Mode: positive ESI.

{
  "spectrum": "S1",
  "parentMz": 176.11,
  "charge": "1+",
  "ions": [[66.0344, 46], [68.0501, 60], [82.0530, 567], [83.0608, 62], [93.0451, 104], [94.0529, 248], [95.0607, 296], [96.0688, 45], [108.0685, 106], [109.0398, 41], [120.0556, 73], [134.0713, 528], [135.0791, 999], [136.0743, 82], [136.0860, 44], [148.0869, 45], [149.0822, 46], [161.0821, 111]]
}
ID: Unassigned. RT = 0.8 min

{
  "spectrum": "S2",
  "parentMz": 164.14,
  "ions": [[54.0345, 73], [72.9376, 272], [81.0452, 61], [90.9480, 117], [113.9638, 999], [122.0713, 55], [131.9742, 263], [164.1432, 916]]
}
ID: Unknown. RT = 0.8 min

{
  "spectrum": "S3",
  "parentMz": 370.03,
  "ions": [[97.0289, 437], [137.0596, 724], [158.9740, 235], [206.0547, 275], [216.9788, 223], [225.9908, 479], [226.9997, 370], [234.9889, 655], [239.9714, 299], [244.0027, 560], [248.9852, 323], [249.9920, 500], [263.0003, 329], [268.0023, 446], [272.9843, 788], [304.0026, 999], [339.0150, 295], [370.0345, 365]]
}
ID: Low-mass fragments fit 97.0289 C5H5O2+. RT = 1.0 min

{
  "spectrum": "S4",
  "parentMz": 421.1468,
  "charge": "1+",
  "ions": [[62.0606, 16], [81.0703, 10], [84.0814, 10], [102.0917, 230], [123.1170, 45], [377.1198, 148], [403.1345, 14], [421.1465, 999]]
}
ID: Low-mass fragments fit 123.1170 C9H15+, 102.0917 C5H12NO+, 62.0606 C2H8NO+. RT = 1.1 min

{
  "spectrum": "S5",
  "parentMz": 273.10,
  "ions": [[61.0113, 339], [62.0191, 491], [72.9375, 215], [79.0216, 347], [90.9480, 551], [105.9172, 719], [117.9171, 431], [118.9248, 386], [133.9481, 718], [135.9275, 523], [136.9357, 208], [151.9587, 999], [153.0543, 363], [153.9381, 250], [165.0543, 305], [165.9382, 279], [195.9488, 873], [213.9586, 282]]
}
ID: No annotation. RT = 1.1 min

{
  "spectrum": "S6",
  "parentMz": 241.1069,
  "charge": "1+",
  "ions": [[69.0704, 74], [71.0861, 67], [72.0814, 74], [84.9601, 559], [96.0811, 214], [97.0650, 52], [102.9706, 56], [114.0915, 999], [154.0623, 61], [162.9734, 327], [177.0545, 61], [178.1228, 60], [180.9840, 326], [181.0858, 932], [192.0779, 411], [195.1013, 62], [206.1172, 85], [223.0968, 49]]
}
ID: Low-mass fragments fit 97.0650 C6H9O+, 96.0811 C6H10N+, 72.0814 C4H10N+, 71.0861 C5H11+, 69.0704 C5H9+. RT = 1.2 min

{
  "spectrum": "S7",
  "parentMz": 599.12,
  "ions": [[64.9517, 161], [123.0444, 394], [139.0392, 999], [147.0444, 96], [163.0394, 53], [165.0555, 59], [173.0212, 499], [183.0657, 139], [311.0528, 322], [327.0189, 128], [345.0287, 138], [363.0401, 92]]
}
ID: Low-mass fragments fit 139.0392 C7H7O3+, 123.0444 C7H7O2+. RT = 1.3 min

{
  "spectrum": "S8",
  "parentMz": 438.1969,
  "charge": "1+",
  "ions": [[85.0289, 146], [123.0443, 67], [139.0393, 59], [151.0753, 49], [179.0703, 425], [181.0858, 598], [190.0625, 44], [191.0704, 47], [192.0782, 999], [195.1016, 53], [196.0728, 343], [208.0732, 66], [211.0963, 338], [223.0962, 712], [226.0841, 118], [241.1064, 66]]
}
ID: Low-mass fragments fit 139.0393 C7H7O3+, 123.0443 C7H7O2+, 85.0289 C4H5O2+. RT = 1.4 min

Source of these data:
Organism or sample type: Euphorbiaceae
Acquired on: Q-Exactive Plus
Preparation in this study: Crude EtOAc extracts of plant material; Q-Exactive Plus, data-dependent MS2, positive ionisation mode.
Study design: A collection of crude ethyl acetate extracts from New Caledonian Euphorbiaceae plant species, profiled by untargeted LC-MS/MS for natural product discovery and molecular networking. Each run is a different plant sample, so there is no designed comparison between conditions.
Method: Q-Exactive Plus, ddMS2, positive mode
Extract: ethyl acetate
Setting: New Caledonia
Material: plant crude extract
Study: New Caledonian Euphorbiaceae part1
MassIVE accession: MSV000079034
